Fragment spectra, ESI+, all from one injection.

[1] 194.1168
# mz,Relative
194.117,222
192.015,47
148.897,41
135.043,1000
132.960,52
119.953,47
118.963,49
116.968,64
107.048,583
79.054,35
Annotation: Ion formula C11H16NO2+; adduct and structure open. A better scan would help confirm this. RT 0.9 min.

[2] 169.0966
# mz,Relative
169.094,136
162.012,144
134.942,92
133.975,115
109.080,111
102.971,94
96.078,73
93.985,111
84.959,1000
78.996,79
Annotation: Best ion formula, uncertain: C8H13N2O2+. A better scan would help confirm this. Some main peaks are unassigned, so the spectrum may be mixed. RT 1.0 min.

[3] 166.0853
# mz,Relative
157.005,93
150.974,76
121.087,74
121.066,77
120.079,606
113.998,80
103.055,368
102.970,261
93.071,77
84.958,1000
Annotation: Best ion formula, uncertain: C9H12NO2+. A better scan would help confirm this. Some main peaks are unassigned, so the spectrum may be mixed. RT 1.1 min.

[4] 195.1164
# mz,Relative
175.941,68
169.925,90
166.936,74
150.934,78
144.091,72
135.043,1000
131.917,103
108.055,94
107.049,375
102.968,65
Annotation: Unassigned. RT 1.2 min.

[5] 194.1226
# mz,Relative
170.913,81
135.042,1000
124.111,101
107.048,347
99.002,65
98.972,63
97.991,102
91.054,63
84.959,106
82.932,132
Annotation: Unknown. RT 1.5 min.

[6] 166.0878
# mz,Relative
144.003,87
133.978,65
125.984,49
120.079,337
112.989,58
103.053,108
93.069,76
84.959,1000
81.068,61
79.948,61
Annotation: Unknown. RT 1.6 min.

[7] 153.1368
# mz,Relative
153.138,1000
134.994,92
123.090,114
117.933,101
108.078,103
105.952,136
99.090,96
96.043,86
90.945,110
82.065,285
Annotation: No confident match or formula. RT 2.3 min.

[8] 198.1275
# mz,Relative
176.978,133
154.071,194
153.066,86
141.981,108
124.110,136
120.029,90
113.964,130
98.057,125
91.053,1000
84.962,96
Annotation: Best ion formula, uncertain: C14H16N+. Some main peaks are unassigned, so the spectrum may be mixed. RT 2.6 min.

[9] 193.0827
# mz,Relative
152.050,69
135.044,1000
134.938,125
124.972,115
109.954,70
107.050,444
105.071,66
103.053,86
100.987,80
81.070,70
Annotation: Small ions: 81.070 C6H9+. RT 2.7 min.

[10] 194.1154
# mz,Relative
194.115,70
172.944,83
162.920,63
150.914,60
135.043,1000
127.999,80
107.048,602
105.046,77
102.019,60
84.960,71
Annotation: Precursor loses C3H9N to 135.043. RT 2.8 min.

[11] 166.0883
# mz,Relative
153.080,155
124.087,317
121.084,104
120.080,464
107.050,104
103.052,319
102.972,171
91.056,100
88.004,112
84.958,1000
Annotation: Precursor loses C2H5NO2 to 91.056. Small ions: 107.050 C7H7O+. RT 2.8 min.

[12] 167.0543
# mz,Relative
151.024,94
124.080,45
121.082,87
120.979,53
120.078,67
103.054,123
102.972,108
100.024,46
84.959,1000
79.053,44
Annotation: Best ion formula, uncertain: C5H11O6+. A better scan would help confirm this. Some main peaks are unassigned, so the spectrum may be mixed. RT 2.9 min.

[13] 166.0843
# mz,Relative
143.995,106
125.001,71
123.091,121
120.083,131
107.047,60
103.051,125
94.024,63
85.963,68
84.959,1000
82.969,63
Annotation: Unassigned. RT 3.1 min.

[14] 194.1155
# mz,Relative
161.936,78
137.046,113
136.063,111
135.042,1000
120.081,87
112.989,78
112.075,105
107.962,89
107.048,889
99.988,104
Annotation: Precursor loses C3H9N to 135.042. Small ions: 120.081 C8H10N+. RT 3.3 min.

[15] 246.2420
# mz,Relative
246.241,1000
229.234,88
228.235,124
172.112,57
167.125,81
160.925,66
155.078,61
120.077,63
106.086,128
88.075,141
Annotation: Best ion formula, uncertain: C14H32NO2+. RT 3.6 min.

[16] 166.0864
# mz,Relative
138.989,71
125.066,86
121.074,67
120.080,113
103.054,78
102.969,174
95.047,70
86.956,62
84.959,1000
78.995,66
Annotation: Ion formula C9H12NO2+; adduct and structure open. Some main peaks are unassigned, so the spectrum may be mixed. RT 3.7 min.

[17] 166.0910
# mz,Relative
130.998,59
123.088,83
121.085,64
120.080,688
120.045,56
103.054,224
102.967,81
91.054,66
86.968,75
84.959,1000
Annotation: Unknown. RT 3.8 min.

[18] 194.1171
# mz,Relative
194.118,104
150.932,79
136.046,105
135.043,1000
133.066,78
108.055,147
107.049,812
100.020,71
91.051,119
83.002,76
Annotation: Best ion formula, uncertain: C11H16NO2+. A better scan would help confirm this. RT 3.8 min.

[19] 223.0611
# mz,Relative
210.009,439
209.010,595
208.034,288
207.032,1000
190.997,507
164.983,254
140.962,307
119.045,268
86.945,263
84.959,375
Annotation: Unknown. RT 4.5 min.

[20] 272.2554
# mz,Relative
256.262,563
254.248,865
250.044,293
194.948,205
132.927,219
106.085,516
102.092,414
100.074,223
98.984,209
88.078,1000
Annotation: Unknown. RT 4.5 min.

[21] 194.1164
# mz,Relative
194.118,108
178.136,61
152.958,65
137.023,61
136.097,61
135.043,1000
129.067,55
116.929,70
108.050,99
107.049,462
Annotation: Best ion formula, uncertain: C11H16NO2+. A better scan would help confirm this. RT 4.6 min.

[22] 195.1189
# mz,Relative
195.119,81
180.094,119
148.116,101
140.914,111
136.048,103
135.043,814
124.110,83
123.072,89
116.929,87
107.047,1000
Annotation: No annotation. RT 4.8 min.

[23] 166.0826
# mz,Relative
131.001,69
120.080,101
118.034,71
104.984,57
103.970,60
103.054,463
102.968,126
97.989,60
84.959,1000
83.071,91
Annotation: Not annotated. RT 4.8 min.

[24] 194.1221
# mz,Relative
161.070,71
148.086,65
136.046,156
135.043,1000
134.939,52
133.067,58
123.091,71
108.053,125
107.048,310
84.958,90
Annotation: No confident match or formula. RT 5.0 min.

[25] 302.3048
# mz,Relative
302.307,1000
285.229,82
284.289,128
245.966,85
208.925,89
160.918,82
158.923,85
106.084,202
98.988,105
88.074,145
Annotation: Best ion formula, uncertain: C18H40NO2+. RT 5.1 min.

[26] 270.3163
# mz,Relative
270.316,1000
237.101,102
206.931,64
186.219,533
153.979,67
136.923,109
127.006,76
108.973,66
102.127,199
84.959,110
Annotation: Best ion formula, uncertain: C18H40N+. RT 5.2 min.

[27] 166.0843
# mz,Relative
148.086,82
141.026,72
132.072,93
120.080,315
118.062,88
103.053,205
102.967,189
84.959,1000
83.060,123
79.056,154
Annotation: Precursor loses CH2O2 to 120.080. Small ions: 120.080 C8H10N+. Often a marker: 120.080 (phenylalanine immonium); isomers are possible. RT 5.4 min.

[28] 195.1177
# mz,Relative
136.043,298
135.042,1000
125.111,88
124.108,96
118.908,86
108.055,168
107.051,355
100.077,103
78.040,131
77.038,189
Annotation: Small ions: 77.038 C6H5+. RT 5.4 min.

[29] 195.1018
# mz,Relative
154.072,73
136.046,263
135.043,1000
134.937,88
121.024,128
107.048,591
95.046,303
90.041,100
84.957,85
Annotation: Ion formula C11H15O3+; adduct and structure open. A better scan would help confirm this. RT 5.5 min.

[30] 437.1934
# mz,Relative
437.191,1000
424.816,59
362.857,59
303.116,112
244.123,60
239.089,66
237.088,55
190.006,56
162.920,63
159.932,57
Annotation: Best ion formula, uncertain: C24H30NaO6+. A better scan would help confirm this. RT 5.5 min.

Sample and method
Mass spectrometer: maXis
Study design: Human-associated bacterial isolates (about 200 strains) were cultured anaerobically in two media containing bile salts, with uninoculated media controls and extraction blanks. The study asks which conjugated bile acids the bacteria produce.
Sample metadata: run type: pooled QC; method: polar C18 reverse phase, positive ESI, maXis Q-ToF
Dataset: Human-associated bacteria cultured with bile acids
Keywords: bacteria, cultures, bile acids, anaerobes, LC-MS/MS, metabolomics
